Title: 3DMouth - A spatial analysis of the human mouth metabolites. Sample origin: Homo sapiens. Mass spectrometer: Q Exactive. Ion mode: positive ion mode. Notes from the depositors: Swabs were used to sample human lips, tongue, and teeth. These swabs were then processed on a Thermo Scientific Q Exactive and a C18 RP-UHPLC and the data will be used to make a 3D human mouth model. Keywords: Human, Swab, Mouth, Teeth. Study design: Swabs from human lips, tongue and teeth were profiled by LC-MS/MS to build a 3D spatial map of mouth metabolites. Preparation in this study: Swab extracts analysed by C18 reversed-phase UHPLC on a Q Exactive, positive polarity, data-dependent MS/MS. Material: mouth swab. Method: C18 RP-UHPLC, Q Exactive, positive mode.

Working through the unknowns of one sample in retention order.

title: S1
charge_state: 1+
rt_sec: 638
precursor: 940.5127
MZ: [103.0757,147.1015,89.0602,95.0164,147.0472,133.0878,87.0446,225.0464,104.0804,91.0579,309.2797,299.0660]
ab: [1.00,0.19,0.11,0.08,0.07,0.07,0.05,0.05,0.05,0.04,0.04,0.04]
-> Small ions: 89.0602 C4H9O2+, 87.0446 C4H7O2+.

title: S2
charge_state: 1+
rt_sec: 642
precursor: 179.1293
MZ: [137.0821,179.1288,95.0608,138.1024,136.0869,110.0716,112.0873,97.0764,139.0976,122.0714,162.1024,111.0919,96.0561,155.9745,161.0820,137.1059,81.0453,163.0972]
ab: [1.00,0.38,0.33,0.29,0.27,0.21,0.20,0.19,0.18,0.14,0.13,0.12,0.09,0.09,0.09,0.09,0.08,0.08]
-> Composition C9H15N4+; not identified further. A better scan would help confirm this. Confidence 0.97.
Peak formulas, by exact mass: 179.1288 = precursor; 163.0972 = C8H11N4+ (loss of CH4); 162.1024 = C9H12N3+ (loss of NH3); 139.0976 = C6H11N4+ (loss of C3H4); 138.1024 = C7H12N3+ (loss of C2H3N); 137.0821 = C6H9N4+ (loss of C3H6); 136.0869 = C7H10N3+ (loss of C2H5N); 122.0714 = C6H8N3+ (loss of C3H7N); 112.0873 = C5H10N3+ (loss of C4H5N); 111.0919 = C6H11N2+ (loss of C3H4N2); 110.0716 = C5H8N3+ (loss of C4H7N); 97.0764 = C5H9N2+ (loss of C4H6N2); 96.0561 = C4H6N3+ (loss of C5H9N); 95.0608 = C5H7N2+ (loss of C4H8N2); 81.0453 = C4H5N2+ (loss of C5H10N2)

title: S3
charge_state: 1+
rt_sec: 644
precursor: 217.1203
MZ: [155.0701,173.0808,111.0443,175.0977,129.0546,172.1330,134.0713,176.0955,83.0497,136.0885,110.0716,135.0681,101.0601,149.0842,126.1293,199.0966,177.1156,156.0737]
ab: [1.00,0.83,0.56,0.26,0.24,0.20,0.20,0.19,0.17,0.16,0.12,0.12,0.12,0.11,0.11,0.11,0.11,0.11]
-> Best ion formula, uncertain: C10H13N6+. A better scan would help confirm this. Some main peaks are unassigned, so the spectrum may be mixed.

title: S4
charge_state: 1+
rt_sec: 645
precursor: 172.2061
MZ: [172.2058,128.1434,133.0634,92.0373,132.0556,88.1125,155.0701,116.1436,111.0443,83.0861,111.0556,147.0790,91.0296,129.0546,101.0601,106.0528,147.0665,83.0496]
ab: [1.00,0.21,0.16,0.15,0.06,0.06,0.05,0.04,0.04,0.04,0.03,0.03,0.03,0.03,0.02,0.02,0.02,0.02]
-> Best ion formula, uncertain: C11H26N+. A better scan would help confirm this.

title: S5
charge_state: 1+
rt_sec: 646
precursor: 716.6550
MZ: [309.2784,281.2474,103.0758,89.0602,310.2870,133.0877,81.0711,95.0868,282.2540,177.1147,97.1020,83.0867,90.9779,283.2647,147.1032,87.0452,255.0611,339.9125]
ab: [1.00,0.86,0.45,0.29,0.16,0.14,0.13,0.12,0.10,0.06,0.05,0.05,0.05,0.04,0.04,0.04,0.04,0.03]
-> Small ions: 97.1020 C7H13+, 95.0868 C7H11+, 89.0602 C4H9O2+, 83.0867 C6H11+, 81.0711 C6H9+. Possible markers: 89.0602 (polyethylene glycol unit).

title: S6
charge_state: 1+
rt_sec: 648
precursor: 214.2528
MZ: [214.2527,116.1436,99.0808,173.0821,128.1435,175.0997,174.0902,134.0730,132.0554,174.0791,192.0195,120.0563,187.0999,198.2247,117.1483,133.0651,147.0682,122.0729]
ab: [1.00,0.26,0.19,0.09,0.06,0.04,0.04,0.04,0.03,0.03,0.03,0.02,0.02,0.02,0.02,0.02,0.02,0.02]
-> Best ion formula, uncertain: C14H32N+. A better scan would help confirm this.

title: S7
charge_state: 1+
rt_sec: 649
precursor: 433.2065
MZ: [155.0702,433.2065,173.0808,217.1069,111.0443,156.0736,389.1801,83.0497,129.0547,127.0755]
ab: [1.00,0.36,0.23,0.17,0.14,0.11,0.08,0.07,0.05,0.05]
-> [M+H]+ of C20H32O10; best candidate, uncertain: 1,4,7,14,17,20-hexaoxacyclohexacosane-8,13,21,26-tetrone, O=C1CCCCC(=O)OCCOCCOC(=O)CCCCC(=O)OCCOCCO1. Likely class: Carboxylic acids and derivatives. Confidence 0.67.
Ranked candidates for C20H32O10 [M+H]+: 1,4,7,14,17,20-hexaoxacyclohexacosane-8,13,21,26-tetrone, O=C1CCCCC(=O)OCCOCCOC(=O)CCCCC(=O)OCCOCCO1: 0.67; something else: 0.33
Peak formulas, by exact mass: 433.2065 = precursor; 389.1801 = C18H29O9+ (loss of C2H4O); 217.1069 = C10H17O5+; 173.0808 = C8H13O4+; 129.0547 = C6H9O3+; 127.0755 = C7H11O2+; 111.0443 = C6H7O2+; 83.0497 = C5H7O+

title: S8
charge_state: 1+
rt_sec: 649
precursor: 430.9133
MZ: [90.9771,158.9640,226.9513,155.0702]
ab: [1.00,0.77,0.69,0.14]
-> Reads as inorganic or metal-containing ion. Confidence 0.80.
